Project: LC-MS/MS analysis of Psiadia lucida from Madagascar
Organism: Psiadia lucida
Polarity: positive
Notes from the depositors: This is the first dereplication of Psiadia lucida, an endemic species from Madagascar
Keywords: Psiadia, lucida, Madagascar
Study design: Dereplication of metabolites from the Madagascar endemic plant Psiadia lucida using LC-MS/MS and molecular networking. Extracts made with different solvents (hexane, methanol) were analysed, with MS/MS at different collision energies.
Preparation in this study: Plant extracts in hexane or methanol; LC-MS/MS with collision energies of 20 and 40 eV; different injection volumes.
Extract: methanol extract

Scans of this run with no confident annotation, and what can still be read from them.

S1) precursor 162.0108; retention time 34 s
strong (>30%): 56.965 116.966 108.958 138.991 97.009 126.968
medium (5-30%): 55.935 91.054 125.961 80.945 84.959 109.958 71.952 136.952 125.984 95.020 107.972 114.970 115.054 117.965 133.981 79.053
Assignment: Reads as inorganic or metal-containing ion. Estimated probability 0.80.

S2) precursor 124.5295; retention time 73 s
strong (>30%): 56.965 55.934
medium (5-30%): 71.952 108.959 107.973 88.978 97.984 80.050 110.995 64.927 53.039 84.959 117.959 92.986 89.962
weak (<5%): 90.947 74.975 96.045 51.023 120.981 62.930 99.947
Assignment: Reads as inorganic or metal-containing ion. Estimated probability 0.65.

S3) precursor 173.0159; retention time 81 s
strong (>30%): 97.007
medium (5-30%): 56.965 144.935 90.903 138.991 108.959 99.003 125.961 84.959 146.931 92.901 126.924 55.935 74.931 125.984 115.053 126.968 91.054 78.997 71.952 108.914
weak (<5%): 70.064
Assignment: Reads as inorganic or metal-containing ion. Estimated probability 0.65.

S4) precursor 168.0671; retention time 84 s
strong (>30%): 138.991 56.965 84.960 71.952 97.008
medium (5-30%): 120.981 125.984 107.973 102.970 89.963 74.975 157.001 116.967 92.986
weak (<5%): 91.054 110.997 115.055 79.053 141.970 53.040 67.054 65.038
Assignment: Reads as calcium adduct ion (CaC2H14N3O3+). Estimated probability 0.59.

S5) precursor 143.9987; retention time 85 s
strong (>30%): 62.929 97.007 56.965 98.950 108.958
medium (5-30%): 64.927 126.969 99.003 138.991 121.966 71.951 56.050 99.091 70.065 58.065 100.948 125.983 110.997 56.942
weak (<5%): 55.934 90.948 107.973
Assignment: Reads as inorganic or metal-containing ion. Estimated probability 0.80.

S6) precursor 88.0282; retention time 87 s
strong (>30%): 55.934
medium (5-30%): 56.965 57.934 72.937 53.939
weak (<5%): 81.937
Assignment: Reads as inorganic or metal-containing ion. Estimated probability 0.80.

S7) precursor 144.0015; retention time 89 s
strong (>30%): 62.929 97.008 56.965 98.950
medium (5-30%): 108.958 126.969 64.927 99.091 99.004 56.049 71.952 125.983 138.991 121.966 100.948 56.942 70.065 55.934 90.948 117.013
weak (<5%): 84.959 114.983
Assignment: Reads as inorganic or metal-containing ion. Estimated probability 0.80.

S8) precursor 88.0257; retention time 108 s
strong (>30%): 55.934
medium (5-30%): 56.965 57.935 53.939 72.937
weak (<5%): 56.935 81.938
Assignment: Reads as inorganic or metal-containing ion. Estimated probability 0.80.

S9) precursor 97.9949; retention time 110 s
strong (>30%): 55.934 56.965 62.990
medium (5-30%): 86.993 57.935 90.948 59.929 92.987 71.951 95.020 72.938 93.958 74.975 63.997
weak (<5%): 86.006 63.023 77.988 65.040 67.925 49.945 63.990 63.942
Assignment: Reads as inorganic or metal-containing ion. Estimated probability 0.65.

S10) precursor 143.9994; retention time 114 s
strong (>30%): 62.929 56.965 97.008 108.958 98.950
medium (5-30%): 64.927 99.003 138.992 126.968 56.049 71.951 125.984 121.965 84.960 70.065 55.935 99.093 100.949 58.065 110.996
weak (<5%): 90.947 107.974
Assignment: Reads as inorganic or metal-containing ion. Estimated probability 0.80.

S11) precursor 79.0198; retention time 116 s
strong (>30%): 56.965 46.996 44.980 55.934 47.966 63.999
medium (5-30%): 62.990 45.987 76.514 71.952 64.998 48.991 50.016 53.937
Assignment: Likely formula C2H6OS ([M+H]+, ion C2H7OS+).

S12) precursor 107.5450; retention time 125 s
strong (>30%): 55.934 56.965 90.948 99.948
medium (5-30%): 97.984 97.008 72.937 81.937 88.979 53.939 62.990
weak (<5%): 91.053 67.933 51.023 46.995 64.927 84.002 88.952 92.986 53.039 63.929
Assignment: Reads as inorganic or metal-containing ion. Estimated probability 0.65.

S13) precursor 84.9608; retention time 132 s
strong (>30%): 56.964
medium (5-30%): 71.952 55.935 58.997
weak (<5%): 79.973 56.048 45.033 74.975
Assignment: Reads as inorganic or metal-containing ion. Estimated probability 0.80.

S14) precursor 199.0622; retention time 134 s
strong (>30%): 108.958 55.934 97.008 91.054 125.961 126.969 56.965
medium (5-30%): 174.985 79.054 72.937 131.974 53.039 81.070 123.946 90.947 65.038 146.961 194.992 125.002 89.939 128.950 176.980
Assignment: Tentative composition C9H11O5+. The call may need more than this one scan. Much of the strong signal is not assigned to this ion.

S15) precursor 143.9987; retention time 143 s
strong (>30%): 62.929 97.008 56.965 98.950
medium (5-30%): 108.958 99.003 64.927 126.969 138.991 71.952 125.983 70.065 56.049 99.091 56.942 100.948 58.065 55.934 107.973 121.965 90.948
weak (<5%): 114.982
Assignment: Reads as inorganic or metal-containing ion. Estimated probability 0.80.
